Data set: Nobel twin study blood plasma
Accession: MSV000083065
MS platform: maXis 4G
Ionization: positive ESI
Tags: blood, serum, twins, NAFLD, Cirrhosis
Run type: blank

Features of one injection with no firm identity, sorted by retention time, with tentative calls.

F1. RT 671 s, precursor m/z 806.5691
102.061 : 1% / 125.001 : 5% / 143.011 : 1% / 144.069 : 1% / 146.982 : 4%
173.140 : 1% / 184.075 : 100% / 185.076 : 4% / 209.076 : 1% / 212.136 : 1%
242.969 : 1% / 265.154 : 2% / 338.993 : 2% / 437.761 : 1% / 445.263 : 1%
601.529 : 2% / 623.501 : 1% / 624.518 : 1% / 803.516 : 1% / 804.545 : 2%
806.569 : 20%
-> The ion is C46H81NO8P+. This scan alone may not settle the call.

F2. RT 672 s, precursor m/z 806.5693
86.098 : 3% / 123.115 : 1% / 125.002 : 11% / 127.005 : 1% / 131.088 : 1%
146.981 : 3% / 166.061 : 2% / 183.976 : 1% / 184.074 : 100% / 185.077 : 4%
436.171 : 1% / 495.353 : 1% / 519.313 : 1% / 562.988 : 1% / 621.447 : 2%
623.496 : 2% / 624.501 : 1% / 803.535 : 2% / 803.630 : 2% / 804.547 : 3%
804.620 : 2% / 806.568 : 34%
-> The ion is C46H81NO8P+. This scan alone may not settle the call.

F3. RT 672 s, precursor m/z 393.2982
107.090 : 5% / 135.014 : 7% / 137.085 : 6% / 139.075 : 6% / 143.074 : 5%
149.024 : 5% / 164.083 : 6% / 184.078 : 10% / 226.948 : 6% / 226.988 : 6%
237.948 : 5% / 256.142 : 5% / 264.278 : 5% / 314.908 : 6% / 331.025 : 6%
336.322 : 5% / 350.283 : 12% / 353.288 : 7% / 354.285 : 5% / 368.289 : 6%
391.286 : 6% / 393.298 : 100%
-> Tentative composition C22H42NaO4+. This ion alone may not settle the call.

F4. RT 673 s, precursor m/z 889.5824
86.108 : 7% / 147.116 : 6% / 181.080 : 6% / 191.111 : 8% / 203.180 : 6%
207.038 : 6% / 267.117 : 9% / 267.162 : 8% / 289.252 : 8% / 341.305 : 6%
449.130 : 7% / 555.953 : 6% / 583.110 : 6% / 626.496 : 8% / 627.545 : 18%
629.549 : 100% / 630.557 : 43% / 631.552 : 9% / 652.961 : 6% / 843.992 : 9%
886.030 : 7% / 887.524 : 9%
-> Probably PI 38:3, C47H85O13P, as [M+H]+.
Annotated peaks: m/z 203.180 C15H23+; m/z 267.117 C21H15+; m/z 289.252 C20H33O+; m/z 341.305 C21H41O3+; m/z 627.545 C38H76O4P+; m/z 629.549 C41H73O4+; m/z 630.557 C41H74O4+•

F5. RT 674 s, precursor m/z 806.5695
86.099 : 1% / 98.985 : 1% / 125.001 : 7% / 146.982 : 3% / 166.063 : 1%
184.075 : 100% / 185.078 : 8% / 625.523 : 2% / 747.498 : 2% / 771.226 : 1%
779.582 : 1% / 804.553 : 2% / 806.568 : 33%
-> The ion is C46H81NO8P+. This scan alone may not settle the call.

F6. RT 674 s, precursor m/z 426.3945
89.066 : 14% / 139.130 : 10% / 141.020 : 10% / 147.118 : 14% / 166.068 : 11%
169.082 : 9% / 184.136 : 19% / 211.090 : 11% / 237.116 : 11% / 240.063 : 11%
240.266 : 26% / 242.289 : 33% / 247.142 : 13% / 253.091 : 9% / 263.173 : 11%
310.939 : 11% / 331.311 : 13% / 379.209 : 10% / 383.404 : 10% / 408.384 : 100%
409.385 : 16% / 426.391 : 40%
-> The ion is C26H52NO3+.

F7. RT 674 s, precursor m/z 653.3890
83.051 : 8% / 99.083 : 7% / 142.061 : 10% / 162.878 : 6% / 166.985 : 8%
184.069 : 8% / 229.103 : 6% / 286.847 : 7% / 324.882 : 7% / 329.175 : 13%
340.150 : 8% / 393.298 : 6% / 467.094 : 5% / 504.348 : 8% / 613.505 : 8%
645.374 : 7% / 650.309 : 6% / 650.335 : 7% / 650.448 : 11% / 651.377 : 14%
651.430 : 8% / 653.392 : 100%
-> No confident formula. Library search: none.

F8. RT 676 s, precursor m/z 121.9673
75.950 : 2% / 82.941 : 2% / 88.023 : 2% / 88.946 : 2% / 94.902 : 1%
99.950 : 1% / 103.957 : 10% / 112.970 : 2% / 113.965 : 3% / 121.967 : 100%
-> Likely inorganic or metal-containing ion.

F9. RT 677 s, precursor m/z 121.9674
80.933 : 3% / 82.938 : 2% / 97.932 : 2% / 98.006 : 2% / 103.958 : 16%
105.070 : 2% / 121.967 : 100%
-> Likely inorganic or metal-containing ion.

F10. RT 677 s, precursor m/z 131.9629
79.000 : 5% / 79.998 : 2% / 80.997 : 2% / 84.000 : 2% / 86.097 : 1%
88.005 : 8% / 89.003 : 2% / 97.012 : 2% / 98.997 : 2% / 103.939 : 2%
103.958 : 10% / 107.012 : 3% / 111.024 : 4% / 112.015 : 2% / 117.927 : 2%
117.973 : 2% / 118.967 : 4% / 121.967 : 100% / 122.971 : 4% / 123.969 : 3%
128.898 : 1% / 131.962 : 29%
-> Likely inorganic or metal-containing ion.

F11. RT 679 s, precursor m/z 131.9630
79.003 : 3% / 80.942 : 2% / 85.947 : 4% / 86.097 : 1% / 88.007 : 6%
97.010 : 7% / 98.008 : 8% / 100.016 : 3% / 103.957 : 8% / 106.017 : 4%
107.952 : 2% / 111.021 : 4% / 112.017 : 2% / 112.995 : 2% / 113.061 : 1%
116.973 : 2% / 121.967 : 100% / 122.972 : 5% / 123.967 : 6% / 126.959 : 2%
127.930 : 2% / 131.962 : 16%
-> Likely inorganic or metal-containing ion.

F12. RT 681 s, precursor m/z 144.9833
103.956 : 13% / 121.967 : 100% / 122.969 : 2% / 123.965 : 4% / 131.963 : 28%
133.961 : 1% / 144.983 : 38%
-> Tentative composition C5H2N2NaS+. This scan alone may not settle the call. Much of the strong signal is not assigned to this ion.

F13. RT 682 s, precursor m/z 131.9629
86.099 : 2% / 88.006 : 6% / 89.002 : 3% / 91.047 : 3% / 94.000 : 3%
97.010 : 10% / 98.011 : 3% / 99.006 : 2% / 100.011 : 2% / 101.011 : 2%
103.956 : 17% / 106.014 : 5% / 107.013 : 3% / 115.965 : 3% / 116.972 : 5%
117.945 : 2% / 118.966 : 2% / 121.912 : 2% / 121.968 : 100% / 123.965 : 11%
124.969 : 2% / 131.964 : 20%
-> Likely inorganic or metal-containing ion.

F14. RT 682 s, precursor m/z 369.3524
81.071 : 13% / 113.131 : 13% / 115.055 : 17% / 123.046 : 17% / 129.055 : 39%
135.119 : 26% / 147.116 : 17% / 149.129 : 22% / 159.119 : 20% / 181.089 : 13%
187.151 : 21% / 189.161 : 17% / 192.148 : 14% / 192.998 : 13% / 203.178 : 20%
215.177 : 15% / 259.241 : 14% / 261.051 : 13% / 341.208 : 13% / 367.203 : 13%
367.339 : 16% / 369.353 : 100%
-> The ion is C27H45+. This scan alone may not settle the call. Much of the strong signal is not assigned to this ion.

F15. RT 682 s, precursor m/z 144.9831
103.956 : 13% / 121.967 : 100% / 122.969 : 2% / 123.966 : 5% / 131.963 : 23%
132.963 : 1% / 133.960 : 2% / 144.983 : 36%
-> Tentative composition C5H2N2NaS+. This scan alone may not settle the call. Much of the strong signal is not assigned to this ion.

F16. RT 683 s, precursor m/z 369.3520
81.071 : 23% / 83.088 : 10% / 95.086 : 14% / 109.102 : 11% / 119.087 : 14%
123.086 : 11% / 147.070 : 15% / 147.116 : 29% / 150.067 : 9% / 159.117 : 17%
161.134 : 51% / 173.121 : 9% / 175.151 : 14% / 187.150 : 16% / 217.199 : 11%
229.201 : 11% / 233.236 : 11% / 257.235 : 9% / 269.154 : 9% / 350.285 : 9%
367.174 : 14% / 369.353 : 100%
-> Tentative composition C27H45+.

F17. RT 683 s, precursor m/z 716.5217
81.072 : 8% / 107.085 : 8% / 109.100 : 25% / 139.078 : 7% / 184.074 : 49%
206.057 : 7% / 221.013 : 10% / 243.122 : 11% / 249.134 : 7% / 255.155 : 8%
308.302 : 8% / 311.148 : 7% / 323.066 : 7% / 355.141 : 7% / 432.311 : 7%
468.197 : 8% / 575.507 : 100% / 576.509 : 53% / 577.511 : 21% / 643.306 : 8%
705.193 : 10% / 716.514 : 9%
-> The ion is C39H75NO8P+.

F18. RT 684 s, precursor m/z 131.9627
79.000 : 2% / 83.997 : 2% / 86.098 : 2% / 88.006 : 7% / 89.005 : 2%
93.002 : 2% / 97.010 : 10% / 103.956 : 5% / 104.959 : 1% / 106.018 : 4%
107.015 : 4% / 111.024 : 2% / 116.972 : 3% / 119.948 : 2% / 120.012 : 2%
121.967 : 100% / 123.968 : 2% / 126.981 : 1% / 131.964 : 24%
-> Likely inorganic or metal-containing ion.

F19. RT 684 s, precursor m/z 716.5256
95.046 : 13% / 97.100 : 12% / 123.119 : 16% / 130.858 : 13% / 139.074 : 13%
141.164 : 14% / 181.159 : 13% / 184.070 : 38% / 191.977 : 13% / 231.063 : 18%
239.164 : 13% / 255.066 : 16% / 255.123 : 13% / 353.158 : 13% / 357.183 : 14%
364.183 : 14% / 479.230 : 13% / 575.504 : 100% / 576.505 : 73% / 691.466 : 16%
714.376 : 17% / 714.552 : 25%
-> The ion is C39H75NO8P+. This scan alone may not settle the call.

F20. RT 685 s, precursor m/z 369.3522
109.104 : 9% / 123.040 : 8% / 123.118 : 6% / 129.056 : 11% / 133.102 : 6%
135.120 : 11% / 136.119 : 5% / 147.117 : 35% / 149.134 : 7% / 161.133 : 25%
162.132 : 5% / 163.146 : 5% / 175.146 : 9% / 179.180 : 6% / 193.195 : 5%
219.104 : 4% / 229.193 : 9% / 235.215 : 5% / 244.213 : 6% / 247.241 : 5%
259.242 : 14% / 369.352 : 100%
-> The ion is C27H45+.

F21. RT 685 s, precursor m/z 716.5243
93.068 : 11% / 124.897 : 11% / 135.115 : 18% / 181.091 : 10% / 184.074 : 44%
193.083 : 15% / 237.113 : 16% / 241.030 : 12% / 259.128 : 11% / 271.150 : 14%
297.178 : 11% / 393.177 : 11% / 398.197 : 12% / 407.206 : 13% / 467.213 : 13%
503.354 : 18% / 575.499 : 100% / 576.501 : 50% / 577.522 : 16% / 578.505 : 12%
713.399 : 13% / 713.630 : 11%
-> The ion is C39H75NO8P+.

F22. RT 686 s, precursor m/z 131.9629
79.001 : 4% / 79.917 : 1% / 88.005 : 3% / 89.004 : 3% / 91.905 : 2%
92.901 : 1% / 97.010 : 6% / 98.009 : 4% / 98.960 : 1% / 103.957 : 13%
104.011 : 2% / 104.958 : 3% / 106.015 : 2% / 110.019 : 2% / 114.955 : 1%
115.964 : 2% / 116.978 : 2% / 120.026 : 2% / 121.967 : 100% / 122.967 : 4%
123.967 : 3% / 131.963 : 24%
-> Likely inorganic or metal-containing ion.
